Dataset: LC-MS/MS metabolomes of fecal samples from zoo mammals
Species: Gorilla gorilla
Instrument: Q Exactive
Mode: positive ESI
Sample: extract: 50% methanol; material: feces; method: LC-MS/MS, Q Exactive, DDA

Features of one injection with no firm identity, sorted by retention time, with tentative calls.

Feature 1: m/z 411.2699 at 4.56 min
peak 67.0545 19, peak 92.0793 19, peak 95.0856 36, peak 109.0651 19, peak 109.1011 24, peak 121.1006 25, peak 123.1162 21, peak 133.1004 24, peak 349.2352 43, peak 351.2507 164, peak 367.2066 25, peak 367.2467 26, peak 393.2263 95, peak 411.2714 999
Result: Tentative composition C21H40NaO6+.
Assigned peaks: 411.2714: C21H40NaO6+ precursor; 351.2507: C19H36NaO4+; 349.2352: C19H34NaO4+; 133.1004: C10H13+; 123.1162: C9H15+; 121.1006: C9H13+; 109.1011: C8H13+; 109.0651: C7H9O+; 95.0856: C7H11+; 67.0545: C5H7+

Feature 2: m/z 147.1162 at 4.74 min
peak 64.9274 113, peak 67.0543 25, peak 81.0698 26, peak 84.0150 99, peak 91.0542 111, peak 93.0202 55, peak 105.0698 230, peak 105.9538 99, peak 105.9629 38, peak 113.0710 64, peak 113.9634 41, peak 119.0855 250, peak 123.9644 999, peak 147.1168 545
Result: Tentative composition C11H15+. Possibly formed in the source.

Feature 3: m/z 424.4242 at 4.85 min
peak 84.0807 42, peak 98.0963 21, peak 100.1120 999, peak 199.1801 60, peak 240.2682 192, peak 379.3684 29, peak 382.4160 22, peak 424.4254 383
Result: Tentative formulas, best first: C26H54N3O+ 0.75. If right, neutral C26H53N3O, [M+H]+. Assuming C26H54N3O+: peaks explained: 240.2682 C16H34N+, 199.1801 C11H23N2O+, 100.1120 C6H14N+, 84.0807 C5H10N+.

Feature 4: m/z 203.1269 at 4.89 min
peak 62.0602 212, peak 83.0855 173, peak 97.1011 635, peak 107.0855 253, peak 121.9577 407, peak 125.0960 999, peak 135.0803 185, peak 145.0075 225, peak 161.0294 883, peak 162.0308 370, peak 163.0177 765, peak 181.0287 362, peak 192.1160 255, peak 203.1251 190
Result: Likely formula C10H18O4 ([M+H]+, ion C10H19O4+).

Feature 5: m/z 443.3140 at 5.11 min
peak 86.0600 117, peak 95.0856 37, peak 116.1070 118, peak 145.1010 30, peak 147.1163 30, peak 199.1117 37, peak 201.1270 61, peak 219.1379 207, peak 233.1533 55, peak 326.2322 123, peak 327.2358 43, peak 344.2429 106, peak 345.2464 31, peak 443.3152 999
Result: Tentative composition C28H43O4+.

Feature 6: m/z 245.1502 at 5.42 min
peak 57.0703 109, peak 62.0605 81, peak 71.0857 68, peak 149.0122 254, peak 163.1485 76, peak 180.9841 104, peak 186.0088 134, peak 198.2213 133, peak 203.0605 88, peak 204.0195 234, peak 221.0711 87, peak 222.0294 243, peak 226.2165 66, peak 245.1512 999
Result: By mass alone: 163.1485 C12H19+, 71.0857 C5H11+, 62.0605 C2H8NO+, 57.0703 C4H9+.

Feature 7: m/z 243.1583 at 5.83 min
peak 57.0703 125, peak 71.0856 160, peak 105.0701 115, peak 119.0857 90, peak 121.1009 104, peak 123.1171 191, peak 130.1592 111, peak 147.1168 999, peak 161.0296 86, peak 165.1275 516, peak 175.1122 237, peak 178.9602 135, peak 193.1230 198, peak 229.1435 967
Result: A weak lead: FA 12:2;O2 methyl ester, C13H22O4, [M+H]+.
Assigned peaks: 229.1435: C12H21O4+; 193.1230: C12H17O2+; 175.1122: C12H15O+; 165.1275: C11H17O+; 147.1168: C11H15+; 123.1171: C9H15+; 121.1009: C9H13+; 119.0857: C9H11+; 105.0701: C8H9+; 71.0856: C5H11+; 57.0703: C4H9+

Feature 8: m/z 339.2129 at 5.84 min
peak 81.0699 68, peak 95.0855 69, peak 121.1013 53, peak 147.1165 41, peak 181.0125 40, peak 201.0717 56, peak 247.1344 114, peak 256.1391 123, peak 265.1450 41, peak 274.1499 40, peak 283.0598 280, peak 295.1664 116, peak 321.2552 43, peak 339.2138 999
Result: By mass alone: 147.1165 C11H15+, 121.1013 C9H13+, 95.0855 C7H11+, 81.0699 C6H9+.

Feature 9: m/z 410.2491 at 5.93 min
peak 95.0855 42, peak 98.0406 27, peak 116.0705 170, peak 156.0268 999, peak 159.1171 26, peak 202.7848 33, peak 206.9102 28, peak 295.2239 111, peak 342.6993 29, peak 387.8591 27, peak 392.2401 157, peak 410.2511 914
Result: Tentative composition C20H37NNaO6+. Class: Carboxylic acids and derivatives.
Assigned peaks: 410.2511: C20H37NNaO6+ precursor; 392.2401: C20H35NNaO5+; 295.2239: C16H32NaO3+; 156.0268: C4H7NNaO4+; 116.0705: C5H10NO2+; 95.0855: C7H11+

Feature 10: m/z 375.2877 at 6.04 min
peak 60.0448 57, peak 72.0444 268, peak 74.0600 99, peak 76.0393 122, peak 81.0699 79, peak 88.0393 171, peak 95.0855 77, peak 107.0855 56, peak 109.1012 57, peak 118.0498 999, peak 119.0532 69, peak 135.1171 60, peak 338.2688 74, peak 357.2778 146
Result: The ion is C24H39O3+. A better scan would help confirm this. Some main peaks are unassigned, so the spectrum may be mixed.

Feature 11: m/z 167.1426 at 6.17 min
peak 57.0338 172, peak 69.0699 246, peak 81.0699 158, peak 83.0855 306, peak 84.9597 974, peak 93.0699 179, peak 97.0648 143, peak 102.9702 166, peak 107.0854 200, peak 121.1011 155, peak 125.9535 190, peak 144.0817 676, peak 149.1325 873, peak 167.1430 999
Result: The ion is C11H19O+.
Assigned peaks: 167.1430: C11H19O+ precursor; 149.1325: C11H17+; 121.1011: C9H13+; 107.0854: C8H11+; 97.0648: C6H9O+; 93.0699: C7H9+; 83.0855: C6H11+; 81.0699: C6H9+; 69.0699: C5H9+; 57.0338: C3H5O+

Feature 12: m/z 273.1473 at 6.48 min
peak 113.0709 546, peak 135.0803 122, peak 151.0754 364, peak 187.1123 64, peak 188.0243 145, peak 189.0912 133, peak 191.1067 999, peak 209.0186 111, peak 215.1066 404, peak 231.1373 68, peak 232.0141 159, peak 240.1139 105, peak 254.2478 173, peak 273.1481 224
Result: By mass alone: 135.0803 C9H11O+, 113.0709 C5H9N2O+.

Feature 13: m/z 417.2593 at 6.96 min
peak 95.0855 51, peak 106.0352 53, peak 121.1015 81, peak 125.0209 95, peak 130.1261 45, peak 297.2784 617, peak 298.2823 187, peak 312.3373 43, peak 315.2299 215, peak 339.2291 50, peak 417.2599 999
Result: By mass alone: 121.1015 C9H13+, 95.0855 C7H11+.

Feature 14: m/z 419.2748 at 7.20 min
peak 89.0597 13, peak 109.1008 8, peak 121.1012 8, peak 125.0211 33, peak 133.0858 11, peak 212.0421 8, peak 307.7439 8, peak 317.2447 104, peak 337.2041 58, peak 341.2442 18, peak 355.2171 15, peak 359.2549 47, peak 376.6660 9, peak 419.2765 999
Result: Tentative composition C23H40NaO5+.
Assigned peaks: 419.2765: C23H40NaO5+ precursor; 359.2549: C21H36NaO3+; 341.2442: C21H34NaO2+; 317.2447: C19H34NaO2+; 125.0211: C4H6NaO3+; 121.1012: C9H13+; 109.1008: C8H13+

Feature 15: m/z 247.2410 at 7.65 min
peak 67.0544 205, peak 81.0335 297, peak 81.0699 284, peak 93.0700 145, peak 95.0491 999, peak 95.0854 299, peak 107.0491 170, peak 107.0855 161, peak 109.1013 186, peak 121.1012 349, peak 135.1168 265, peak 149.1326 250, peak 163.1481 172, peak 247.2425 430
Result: The ion is C18H31+.
Assigned peaks: 247.2425: C18H31+ precursor; 163.1481: C12H19+; 149.1326: C11H17+; 135.1168: C10H15+; 121.1012: C9H13+; 109.1013: C8H13+; 107.0855: C8H11+; 95.0854: C7H11+; 93.0700: C7H9+; 81.0699: C6H9+; 67.0544: C5H7+
Possible structures (probability): 36% octadeca-7,9,12-trien-6-ol, CCCCCC=CCC=CC=CC(O)CCCCC as [M+H-H2O]+; 24% octadeca-3,6,9,12-tetraene, CCC=CCC=CCC=CCC=CCCCCC as [M+H]+; 40% something else
